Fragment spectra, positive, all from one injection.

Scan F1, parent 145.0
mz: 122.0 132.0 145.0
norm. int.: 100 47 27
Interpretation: Ion formula probably C2H7ClO3P+. This scan alone may not settle the call. RT = 507 s

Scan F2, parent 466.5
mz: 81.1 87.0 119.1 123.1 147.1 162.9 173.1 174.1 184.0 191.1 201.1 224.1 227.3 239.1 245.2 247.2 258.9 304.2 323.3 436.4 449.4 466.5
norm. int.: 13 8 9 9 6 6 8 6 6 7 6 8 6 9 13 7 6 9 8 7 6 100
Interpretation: Ion formula probably C32H68N+. This scan alone may not settle the call. RT = 522 s

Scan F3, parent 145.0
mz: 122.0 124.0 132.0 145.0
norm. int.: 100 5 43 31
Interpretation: Ion formula probably C2H7ClO3P+. This spectrum alone may not be enough to confirm it. RT = 497 s

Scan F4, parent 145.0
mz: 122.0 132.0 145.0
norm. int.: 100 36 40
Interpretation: Ion formula probably C2H7ClO3P+. This scan alone may not settle the call. RT = 511 s

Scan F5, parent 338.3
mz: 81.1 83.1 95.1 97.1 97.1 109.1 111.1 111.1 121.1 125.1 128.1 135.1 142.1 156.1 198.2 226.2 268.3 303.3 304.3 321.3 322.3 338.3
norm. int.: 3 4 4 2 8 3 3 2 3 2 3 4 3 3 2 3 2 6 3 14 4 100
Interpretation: A weak lead: FA 22:1 amide, C22H43NO, [M+H]+. This scan alone may not settle the call. RT = 500 s

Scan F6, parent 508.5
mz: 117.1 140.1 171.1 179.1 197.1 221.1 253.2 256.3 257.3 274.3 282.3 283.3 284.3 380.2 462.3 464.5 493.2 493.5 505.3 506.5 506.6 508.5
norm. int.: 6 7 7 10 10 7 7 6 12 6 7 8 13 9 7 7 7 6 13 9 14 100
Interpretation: Ion formula probably C34H70NO+. This scan alone may not settle the call. RT = 517 s

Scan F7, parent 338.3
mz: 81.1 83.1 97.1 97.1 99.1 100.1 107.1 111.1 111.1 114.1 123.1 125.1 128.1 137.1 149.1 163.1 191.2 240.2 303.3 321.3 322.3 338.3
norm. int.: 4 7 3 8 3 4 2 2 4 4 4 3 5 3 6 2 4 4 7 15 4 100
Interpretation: Ion formula C22H44NO+; adduct and structure open. This scan alone may not settle the call. RT = 504 s

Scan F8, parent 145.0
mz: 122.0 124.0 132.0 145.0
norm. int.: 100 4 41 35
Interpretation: Ion formula probably C5H2N2NaS+. This scan alone may not settle the call. RT = 505 s

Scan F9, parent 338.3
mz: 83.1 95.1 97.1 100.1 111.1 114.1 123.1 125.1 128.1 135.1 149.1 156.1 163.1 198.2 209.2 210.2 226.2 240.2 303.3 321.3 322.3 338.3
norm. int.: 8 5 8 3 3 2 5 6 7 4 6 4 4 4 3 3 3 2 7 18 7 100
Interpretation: Ion formula C22H44NO+; adduct and structure open. This scan alone may not settle the call. RT = 498 s

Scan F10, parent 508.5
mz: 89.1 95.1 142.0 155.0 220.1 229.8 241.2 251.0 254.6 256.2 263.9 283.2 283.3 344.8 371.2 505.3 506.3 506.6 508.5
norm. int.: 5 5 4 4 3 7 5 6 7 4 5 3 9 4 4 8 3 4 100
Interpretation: Ion formula probably C34H70NO+. This scan alone may not settle the call. RT = 519 s

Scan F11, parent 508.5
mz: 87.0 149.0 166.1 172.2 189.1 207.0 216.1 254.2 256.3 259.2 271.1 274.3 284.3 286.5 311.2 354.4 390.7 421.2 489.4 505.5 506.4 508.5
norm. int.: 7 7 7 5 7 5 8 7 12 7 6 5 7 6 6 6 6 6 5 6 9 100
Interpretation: Ion formula probably C34H70NO+. This scan alone may not settle the call. RT = 518 s

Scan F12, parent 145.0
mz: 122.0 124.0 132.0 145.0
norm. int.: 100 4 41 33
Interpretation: Ion formula probably C2H7ClO3P+. This scan alone may not settle the call. RT = 507 s

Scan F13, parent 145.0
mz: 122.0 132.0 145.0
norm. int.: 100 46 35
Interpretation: Ion formula probably C2H7ClO3P+. This spectrum alone may not be enough to confirm it. RT = 506 s

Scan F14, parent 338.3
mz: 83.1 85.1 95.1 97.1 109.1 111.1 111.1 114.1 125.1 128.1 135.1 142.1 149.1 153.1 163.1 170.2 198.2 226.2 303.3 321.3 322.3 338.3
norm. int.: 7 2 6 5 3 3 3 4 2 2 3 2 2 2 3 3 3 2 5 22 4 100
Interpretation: A weak lead: FA 22:1 amide, C22H43NO, [M+H]+. This scan alone may not settle the call. RT = 499 s

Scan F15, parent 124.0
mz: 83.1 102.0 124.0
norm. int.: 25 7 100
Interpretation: Likely inorganic or metal-containing ion. This scan alone may not settle the call. RT = 509 s

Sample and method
MS platform: maXis
Study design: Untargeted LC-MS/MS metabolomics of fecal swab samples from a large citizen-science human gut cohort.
Run type: blank
Title: AmericanGut3K dataset
Keywords: Fecal
